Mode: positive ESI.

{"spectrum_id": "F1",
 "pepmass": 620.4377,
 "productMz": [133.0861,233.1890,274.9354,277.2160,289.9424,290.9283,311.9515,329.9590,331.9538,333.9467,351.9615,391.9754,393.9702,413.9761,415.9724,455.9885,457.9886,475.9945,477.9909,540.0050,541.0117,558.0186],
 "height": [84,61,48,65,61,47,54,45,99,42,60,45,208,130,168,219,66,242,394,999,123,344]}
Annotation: The ion is C32H62NO10+. A better scan would help confirm this. Much of the strong signal is not assigned to this ion. Elutes at 6.8 min.

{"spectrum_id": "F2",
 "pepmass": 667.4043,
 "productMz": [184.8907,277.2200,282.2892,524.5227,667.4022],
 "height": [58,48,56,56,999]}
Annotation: Best ion formula, uncertain: C34H60NaO11+. Another ion of the same compound would help confirm this. Elutes at 8.9 min.

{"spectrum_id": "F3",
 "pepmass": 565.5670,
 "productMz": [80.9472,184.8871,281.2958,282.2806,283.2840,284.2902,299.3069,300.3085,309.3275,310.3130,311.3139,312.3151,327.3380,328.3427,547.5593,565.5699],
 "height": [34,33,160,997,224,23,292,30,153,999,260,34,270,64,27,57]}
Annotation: The ion is C36H73N2O2+. Class: Fatty Acyls. Elutes at 9.4 min.
Peaks:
- 281.2958 C18H37N2+
- 282.2806 C18H36NO+
- 299.3069 C18H39N2O+
- 309.3275 C20H41N2+
- 327.3380 C20H43N2O+
- 565.5699 precursor

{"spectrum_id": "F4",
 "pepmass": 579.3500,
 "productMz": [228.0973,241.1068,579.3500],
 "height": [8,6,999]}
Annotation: Likely formula C30H52O9 ([M+Na]+, ion C30H52NaO9+). Another ion of the same compound would help confirm this. Elutes at 7.2 min.
Peaks:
- 241.1068 C12H17O5+
- 579.3500 precursor

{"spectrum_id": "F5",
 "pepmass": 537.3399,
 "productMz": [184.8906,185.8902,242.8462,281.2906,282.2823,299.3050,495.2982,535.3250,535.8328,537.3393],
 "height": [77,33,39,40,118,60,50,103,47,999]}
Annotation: Best ion formula, uncertain: C28H50NaO8+. Another ion of the same compound would help confirm this. Elutes at 9.1 min.

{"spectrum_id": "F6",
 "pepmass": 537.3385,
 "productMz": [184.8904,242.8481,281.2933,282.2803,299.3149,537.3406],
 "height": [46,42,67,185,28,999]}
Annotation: Best ion formula, uncertain: C28H50NaO8+. Another ion of the same compound would help confirm this. Elutes at 9.1 min.

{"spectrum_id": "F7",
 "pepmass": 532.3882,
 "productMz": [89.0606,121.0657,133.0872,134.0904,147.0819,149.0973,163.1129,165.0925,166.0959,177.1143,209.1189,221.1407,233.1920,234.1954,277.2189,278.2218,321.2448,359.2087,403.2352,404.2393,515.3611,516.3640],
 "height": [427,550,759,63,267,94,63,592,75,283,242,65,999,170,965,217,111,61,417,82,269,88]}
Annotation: Best ion formula, uncertain: C28H54NO8+. A better scan would help confirm this. Elutes at 6.7 min.

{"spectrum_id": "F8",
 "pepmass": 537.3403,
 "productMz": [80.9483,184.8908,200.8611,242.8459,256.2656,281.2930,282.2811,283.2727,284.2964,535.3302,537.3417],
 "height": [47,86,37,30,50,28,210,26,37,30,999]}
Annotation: The ion is C28H50NaO8+. Another ion of the same compound would help confirm this. Elutes at 9.3 min.

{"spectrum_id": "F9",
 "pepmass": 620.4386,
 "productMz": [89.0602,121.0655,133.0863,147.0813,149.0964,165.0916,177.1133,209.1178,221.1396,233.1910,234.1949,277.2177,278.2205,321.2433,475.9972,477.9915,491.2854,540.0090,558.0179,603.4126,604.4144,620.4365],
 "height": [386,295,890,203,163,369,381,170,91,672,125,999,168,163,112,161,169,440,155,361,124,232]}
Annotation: [M+NH4]+ of C32H58O10; best candidate, uncertain: Igepal CA, CC(C)(C)CC(C)(C)c1ccc(OCCOCCOCCOCCOCCOCCOCCOCCOCCO)cc1. Class: Benzene and substituted derivatives. Elutes at 6.7 min.
Peaks:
- 89.0602 C4H9O2+
- 121.0655 C8H9O+
- 147.0813 C10H11O+
- 149.0964 C10H13O+
- 165.0916 C10H13O2+
- 177.1133 C8H17O4+
- 209.1178 C12H17O3+
- 221.1396 C10H21O5+
- 233.1910 C16H25O+
- 277.2177 C18H29O2+
- 321.2433 C20H33O3+
- 491.2854 C24H43O10+
- 603.4126 C32H59O10+ loss of NH3
- 620.4365 precursor
Candidates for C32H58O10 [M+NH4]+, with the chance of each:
- Igepal CA, CC(C)(C)CC(C)(C)c1ccc(OCCOCCOCCOCCOCCOCCOCCOCCOCCO)cc1 51%
- CCCCCCCCc1ccc(OCCOCCOCCOCCOCCOCCOCCOCCOCCO)cc1 13%
- CC(C)CCCCCc1ccc(OCCOCCOCCOCCOCCOCCOCCOCCOCCO)cc1 4%
- something else 32%

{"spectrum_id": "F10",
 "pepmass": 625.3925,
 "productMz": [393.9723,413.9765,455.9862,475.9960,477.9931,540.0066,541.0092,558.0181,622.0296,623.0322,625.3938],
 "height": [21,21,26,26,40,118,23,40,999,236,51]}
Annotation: Best ion formula, uncertain: C32H58NaO10+. Another ion of the same compound would help confirm this. Much of the strong signal is not assigned to this ion. Elutes at 9.2 min.

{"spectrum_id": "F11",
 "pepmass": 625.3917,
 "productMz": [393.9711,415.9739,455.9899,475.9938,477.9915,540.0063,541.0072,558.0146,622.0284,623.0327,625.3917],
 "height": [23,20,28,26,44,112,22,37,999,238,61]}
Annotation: Best ion formula, uncertain: C32H58NaO10+. Another ion of the same compound would help confirm this. Much of the strong signal is not assigned to this ion. Elutes at 9.2 min.

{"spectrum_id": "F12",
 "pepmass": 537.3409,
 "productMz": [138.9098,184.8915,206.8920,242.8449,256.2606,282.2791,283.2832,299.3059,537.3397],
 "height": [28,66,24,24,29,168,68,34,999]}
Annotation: The ion is C28H50NaO8+. Another ion of the same compound would help confirm this. Elutes at 9.3 min.

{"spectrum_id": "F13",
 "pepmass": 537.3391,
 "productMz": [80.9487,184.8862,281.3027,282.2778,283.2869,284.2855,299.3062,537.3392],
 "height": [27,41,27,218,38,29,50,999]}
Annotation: The ion is C28H50NaO8+. Another ion of the same compound would help confirm this. Elutes at 9.3 min.

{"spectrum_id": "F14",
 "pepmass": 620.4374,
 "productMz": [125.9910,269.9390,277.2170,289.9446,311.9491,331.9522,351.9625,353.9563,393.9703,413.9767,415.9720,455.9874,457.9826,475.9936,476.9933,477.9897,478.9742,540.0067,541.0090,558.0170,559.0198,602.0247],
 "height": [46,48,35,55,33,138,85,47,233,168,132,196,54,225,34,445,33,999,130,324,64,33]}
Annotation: The ion is C32H62NO10+. A better scan would help confirm this. Much of the strong signal is not assigned to this ion. Elutes at 6.9 min.

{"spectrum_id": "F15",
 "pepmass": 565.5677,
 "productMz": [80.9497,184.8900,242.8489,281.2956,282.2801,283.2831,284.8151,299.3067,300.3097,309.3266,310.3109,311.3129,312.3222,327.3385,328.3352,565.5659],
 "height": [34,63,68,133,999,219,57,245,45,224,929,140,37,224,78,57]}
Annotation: Likely N-[2-(hexadecanoylamino)ethyl]octadecanamide, CCCCCCCCCCCCCCCCCC(=O)NCCNC(=O)CCCCCCCCCCCCCCC or a close isomer (C36H72N2O2, [M+H]+). Class: Fatty Acyls. Elutes at 9.4 min.
Peaks:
- 281.2956 C18H37N2+
- 282.2801 C18H36NO+
- 299.3067 C18H39N2O+
- 309.3266 C20H41N2+
- 310.3109 C20H40NO+
- 327.3385 C20H43N2O+
- 565.5659 precursor
Candidates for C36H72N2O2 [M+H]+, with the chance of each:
- N-[2-(hexadecanoylamino)ethyl]octadecanamide, CCCCCCCCCCCCCCCCCC(=O)NCCNC(=O)CCCCCCCCCCCCCCC 73%
- something else 27%

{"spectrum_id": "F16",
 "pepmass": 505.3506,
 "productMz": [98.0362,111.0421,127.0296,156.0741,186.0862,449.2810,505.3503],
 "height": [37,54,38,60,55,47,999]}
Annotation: Best ion formula, uncertain: C28H50NaO6+. A better scan would help confirm this. Elutes at 7.6 min.
Peaks:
- 111.0421 C4H8NaO2+
- 505.3503 precursor

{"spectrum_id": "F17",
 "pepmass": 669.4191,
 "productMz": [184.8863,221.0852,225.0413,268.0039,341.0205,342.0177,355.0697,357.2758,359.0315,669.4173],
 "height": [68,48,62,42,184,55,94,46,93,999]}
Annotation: Reads as siloxane background ion. Elutes at 9.3 min.

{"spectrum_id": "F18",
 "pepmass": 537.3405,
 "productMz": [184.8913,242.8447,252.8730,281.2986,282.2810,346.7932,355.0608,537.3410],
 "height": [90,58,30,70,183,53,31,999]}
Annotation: Best ion formula, uncertain: C28H50NaO8+. Another ion of the same compound would help confirm this. Elutes at 9.1 min.

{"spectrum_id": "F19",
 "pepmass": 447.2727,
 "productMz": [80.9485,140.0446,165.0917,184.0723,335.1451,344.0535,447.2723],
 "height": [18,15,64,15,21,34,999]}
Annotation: Likely formula C24H40O6 ([M+Na]+, ion C24H40NaO6+). A better scan would help confirm this. Elutes at 7.3 min.
Peaks:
- 165.0917 C10H13O2+
- 335.1451 C16H24NaO6+
- 447.2723 precursor

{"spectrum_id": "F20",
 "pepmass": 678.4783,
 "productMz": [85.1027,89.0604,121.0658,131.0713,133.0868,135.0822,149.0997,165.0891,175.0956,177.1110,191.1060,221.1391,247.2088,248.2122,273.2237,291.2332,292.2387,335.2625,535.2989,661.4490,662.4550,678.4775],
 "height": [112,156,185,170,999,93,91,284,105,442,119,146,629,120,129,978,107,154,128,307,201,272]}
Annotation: Tentatively CCCCCCCCCc1ccc(OCCOCCOCCOCCOCCOCCOCCOCCOCCOCCO)cc1 or a related isomer (C35H64O11, [M+NH4]+). Elutes at 7.0 min.
Peaks:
- 89.0604 C4H9O2+
- 121.0658 C8H9O+
- 131.0713 C6H11O3+
- 175.0956 C8H15O4+
- 177.1110 C8H17O4+
- 191.1060 C12H15O2+
- 221.1391 C10H21O5+
- 291.2332 C19H31O2+
- 661.4490 C35H65O11+ loss of NH3
- 678.4775 precursor
Candidates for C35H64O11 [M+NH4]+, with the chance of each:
- CCCCCCCCCc1ccc(OCCOCCOCCOCCOCCOCCOCCOCCOCCOCCO)cc1 27%
- CCCCCCC(C)(C)c1ccc(OCCOCCOCCOCCOCCOCCOCCOCCOCCOCCO)cc1 16%
- CC(C)CC(C)CC(C)c1ccc(OCCOCCOCCOCCOCCOCCOCCOCCOCCOCCO)cc1 4%
- something else 53%

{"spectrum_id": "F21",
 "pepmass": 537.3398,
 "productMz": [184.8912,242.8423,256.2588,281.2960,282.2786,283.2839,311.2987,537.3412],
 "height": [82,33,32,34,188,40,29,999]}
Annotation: The ion is C28H50NaO8+. Another ion of the same compound would help confirm this. Elutes at 9.2 min.

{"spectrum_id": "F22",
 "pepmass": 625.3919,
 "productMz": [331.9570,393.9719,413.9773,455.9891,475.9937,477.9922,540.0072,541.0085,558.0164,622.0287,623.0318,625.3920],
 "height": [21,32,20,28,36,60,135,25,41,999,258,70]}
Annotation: The ion is C32H58NaO10+. Another ion of the same compound would help confirm this. Much of the strong signal is not assigned to this ion. Elutes at 9.4 min.

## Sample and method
Species: Homo sapiens
Instrument: maXis
Preparation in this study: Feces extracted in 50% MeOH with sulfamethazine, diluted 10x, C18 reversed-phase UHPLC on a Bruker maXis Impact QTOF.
Extract: 50% methanol
Method: C18 RP-UHPLC, Bruker maXis Impact
Clinical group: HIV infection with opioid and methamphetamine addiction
Treatment: with buffer
Material: feces
Project: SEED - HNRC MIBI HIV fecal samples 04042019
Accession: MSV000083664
